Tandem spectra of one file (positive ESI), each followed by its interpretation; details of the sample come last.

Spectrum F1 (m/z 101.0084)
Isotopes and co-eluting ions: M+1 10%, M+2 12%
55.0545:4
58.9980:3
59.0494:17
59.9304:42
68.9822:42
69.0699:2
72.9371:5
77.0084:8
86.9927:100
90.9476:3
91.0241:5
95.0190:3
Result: Probably not a sample metabolite as such: magnesium adduct ion, MgC2H5O3+. It comes off at 462 s. CE 40.

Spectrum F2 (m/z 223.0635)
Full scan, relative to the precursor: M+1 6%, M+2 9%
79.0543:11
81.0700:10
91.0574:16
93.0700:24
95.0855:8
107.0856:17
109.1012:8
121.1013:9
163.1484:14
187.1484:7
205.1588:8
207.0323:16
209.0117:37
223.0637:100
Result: Not annotated. It comes off at 463 s. CE 40.

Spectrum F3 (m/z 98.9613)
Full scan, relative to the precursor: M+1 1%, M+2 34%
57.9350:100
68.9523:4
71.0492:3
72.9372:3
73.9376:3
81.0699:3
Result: Likely inorganic or metal-containing ion. It comes off at 462 s. CE 40.

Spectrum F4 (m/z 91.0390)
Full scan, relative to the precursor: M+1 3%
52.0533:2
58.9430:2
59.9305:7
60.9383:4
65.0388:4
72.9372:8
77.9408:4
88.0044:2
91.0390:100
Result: Best ion formula, uncertain: C3H7O3+. A better scan would help confirm this. It comes off at 461 s. CE 40.

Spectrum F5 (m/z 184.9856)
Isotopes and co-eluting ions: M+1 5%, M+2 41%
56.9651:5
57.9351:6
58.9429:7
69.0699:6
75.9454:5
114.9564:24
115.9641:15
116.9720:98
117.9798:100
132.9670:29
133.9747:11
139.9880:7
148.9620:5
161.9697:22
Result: Likely inorganic or metal-containing ion. It comes off at 463 s. CE 40.

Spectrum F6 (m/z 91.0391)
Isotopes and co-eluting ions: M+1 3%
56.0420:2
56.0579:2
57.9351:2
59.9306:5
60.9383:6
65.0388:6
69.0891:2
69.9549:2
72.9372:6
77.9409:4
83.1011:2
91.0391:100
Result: Ion C3H7O3+, likely [M+H]+ of C3H6O3; structure open. It comes off at 468 s. CE 40.

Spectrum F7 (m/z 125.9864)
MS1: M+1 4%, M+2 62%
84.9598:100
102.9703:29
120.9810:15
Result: Probably not a sample metabolite as such: calcium adduct ion, CaC3H4NO2+. It comes off at 468 s. CE 40.

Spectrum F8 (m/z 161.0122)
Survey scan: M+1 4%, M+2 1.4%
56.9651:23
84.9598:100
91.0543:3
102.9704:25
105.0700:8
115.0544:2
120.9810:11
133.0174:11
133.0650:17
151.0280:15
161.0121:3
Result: Probably not a sample metabolite as such: calcium adduct ion, CaC4H9O4+. It comes off at 465 s. CE 40.

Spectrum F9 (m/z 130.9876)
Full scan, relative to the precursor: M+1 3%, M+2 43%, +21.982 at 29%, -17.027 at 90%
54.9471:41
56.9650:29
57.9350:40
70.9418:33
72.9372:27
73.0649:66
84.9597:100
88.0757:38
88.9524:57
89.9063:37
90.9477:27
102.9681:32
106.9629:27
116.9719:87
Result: Likely inorganic or metal-containing ion. It comes off at 461 s. CE 40.

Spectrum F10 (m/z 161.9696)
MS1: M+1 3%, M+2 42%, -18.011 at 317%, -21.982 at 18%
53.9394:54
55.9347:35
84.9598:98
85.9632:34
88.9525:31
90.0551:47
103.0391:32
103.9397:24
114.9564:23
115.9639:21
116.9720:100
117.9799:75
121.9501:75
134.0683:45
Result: Likely inorganic or metal-containing ion. It comes off at 464 s. CE 40.

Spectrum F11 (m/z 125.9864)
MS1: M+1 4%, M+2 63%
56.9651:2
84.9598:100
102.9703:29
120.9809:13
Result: Probably not a sample metabolite as such: calcium adduct ion, CaC3H4NO2+. It comes off at 464 s. CE 40.

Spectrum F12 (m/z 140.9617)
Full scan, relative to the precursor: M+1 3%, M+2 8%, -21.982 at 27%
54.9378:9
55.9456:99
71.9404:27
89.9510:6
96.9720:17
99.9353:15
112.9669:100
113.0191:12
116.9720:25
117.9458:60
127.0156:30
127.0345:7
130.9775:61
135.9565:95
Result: Likely inorganic or metal-containing ion. It comes off at 464 s. CE 40.

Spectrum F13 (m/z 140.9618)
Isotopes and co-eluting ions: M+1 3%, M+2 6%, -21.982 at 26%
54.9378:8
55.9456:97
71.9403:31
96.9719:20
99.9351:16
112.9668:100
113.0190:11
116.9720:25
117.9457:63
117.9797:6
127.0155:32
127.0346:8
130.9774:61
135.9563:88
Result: Likely inorganic or metal-containing ion. It comes off at 460 s. CE 40.

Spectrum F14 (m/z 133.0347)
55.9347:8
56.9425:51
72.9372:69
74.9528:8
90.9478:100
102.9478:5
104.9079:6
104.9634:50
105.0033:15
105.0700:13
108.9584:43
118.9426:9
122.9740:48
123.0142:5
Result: Likely inorganic or metal-containing ion. The spectrum may be mixed. It comes off at 464 s. CE 40.

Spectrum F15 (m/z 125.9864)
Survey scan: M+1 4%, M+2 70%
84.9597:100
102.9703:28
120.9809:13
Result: Probably not a sample metabolite as such: calcium adduct ion, CaC3H4NO2+. It comes off at 460 s. CE 40.

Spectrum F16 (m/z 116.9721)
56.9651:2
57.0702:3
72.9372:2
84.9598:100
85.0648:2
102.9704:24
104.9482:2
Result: Likely inorganic or metal-containing ion. The spectrum may be mixed. It comes off at 466 s. CE 40.

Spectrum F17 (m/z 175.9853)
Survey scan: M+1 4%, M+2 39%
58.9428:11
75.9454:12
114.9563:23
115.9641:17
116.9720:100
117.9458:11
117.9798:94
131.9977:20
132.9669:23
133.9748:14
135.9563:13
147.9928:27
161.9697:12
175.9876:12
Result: Likely inorganic or metal-containing ion. It comes off at 463 s. CE 40.

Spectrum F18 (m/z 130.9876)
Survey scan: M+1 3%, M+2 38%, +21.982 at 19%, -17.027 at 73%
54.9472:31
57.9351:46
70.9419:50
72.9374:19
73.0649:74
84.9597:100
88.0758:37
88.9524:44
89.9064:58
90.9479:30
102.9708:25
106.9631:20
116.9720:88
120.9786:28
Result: Likely inorganic or metal-containing ion. It comes off at 467 s. CE 40.

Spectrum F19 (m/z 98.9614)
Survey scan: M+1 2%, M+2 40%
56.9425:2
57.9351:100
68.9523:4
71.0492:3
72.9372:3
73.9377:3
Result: Likely inorganic or metal-containing ion. It comes off at 465 s. CE 40.

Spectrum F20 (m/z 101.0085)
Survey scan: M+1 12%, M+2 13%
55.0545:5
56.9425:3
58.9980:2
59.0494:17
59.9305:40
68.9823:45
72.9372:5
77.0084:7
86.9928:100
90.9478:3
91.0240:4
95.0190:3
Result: Probably not a sample metabolite as such: magnesium adduct ion, MgC2H5O3+. It comes off at 466 s. CE 40.

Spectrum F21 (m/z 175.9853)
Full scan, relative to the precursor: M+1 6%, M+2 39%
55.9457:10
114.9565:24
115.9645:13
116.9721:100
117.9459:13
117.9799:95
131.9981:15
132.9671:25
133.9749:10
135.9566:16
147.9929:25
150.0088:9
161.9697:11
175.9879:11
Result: Likely inorganic or metal-containing ion. It comes off at 467 s. CE 40.

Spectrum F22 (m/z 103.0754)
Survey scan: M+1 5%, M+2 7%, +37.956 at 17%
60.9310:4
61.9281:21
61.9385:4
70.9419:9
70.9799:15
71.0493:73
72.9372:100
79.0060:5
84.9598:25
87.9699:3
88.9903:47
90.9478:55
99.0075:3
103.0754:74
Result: Ion C5H11O2+, likely [M+H]+ of C5H10O2; structure open. Much of the strong signal is not assigned to this ion. It comes off at 464 s. CE 40.

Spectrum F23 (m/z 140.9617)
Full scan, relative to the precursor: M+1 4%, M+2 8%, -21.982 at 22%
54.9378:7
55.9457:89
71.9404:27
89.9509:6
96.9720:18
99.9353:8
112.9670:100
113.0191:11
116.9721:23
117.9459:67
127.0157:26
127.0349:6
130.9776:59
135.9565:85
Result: Likely inorganic or metal-containing ion. It comes off at 467 s. CE 40.

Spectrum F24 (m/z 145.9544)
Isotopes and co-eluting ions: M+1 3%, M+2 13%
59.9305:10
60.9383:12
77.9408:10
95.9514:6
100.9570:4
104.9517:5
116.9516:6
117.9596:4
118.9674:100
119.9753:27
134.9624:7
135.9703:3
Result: Likely inorganic or metal-containing ion. It comes off at 463 s. CE 40.

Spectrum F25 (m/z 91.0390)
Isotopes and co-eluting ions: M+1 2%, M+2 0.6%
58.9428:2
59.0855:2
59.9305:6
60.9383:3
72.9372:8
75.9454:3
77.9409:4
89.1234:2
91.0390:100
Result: Ion C3H7O3+, likely [M+H]+ of C3H6O3; structure open. It comes off at 464 s. CE 40.

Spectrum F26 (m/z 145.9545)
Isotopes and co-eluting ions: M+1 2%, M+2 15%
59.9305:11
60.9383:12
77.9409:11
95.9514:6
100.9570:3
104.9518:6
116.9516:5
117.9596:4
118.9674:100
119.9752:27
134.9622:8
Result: Likely inorganic or metal-containing ion. It comes off at 467 s. CE 40.

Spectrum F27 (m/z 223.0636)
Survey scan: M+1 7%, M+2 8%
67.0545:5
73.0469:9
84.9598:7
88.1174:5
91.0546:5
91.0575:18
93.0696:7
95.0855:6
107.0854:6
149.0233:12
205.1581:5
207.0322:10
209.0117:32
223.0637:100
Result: Not annotated. It comes off at 467 s. CE 40.

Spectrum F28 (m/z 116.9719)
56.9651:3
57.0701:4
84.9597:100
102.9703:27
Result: Likely inorganic or metal-containing ion. The spectrum may be mixed. It comes off at 462 s. CE 40.

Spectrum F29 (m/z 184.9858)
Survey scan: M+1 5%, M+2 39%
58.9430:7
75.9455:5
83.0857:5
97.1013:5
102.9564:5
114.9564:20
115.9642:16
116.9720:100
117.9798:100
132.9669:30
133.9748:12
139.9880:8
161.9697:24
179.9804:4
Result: Likely inorganic or metal-containing ion. It comes off at 468 s. CE 40.

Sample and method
Source: Mus musculus
MS platform: Thermo Q Exactive HF hybrid Orbitrap
Sample: treatment: cold exposure 4 C; time: 2 days; method: positive mode, BEH C18; material: brown adipose tissue; genotype: wild type
Dataset: Paracrine stimulation of brown adipose tissue vascularization by adipocyte O-GlcNAc signaling
